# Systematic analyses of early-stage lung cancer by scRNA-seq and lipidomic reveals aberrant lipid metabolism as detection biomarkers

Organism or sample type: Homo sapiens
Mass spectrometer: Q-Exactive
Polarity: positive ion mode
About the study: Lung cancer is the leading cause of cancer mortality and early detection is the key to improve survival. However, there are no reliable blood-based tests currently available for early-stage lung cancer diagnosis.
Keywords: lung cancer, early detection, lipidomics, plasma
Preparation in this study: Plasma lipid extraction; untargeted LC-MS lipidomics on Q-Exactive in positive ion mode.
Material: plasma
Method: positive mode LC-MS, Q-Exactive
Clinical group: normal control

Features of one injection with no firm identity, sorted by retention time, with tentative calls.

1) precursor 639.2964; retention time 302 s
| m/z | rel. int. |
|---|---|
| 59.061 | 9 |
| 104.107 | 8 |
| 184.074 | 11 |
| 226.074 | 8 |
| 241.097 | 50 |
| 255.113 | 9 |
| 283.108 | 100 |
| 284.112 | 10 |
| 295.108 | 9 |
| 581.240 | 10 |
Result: Fragments with one fitting formula: 104.107 C5H14NO+, 59.061 C2H7N2+. Formula: undetermined. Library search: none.

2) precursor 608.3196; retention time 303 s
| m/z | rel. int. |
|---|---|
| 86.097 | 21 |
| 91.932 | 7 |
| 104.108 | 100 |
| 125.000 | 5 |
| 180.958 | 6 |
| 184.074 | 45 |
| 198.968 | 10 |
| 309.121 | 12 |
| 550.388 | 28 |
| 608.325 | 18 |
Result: Fragments with one fitting formula: 104.108 C5H14NO+, 86.097 C5H12N+. Tentative formulas, best first: C28H51NO11P+ 0.11. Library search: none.

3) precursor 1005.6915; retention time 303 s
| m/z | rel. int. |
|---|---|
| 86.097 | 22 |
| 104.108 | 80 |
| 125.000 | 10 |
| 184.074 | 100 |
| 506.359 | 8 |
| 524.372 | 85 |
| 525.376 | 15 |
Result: Fragments with one fitting formula: 104.108 C5H14NO+, 86.097 C5H12N+. Formula: undetermined. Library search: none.

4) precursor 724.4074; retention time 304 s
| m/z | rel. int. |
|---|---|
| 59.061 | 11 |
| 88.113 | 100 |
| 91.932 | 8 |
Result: Fragments with one fitting formula: 88.113 C5H14N+, 59.061 C2H7N2+. Formula: undetermined. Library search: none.

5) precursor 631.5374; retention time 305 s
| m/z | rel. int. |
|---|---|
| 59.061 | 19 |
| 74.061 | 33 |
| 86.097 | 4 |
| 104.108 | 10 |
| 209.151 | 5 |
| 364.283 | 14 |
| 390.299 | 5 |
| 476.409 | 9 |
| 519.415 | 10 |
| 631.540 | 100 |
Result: Fragments with one fitting formula: 104.108 C5H14NO+, 86.097 C5H12N+, 74.061 C3H8NO+, 59.061 C2H7N2+. Formula: undetermined. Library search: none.

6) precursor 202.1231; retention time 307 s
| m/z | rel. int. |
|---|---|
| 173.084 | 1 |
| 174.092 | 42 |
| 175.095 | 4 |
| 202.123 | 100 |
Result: [M+H]+ of C13H15NO; best candidate, uncertain: 6-ethoxy-2,4-dimethylquinoline, CCOc1ccc2nc(C)cc(C)c2c1. Confidence 0.66.
Structure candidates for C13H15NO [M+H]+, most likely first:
6-ethoxy-2,4-dimethylquinoline, CCOc1ccc2nc(C)cc(C)c2c1 0.66
something else 0.34
Annotated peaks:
202.123 = C13H16NO+ precursor
174.092 = C11H12NO+

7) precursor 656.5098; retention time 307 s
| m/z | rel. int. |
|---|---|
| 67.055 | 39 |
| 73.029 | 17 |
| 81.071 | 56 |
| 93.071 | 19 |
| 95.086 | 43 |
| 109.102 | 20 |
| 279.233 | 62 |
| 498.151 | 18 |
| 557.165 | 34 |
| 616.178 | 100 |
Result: Ion formula probably C37H70NO8+. Confidence 0.56.
Structure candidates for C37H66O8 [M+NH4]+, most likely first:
Bullatalicin, CCCCCCCCCCC(O)C1CCC(C(O)CCC(O)C2CCC(CCCCCCCC(O)CC3=CC(C)OC3=O)O2)O1 0.19
10-Hydroxyasimicin, CCCCCCCCCCC(O)C1CCC(C2CCC(C(O)CCCCC(O)CCCCCC(O)CC3=CC(C)OC3=O)O2)O1 0.03
something else 0.78
Annotated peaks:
279.233 = C18H31O2+
109.102 = C8H13+
95.086 = C7H11+
93.071 = C7H9+
81.071 = C6H9+
73.029 = C3H5O2+
67.055 = C5H7+

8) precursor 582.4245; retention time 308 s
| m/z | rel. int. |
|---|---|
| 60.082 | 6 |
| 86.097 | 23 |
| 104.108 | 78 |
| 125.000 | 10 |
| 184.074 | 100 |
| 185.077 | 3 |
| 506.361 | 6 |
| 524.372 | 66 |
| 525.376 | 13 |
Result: Fragments with one fitting formula: 104.108 C5H14NO+, 86.097 C5H12N+, 60.082 C3H10N+. Formula: undetermined. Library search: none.
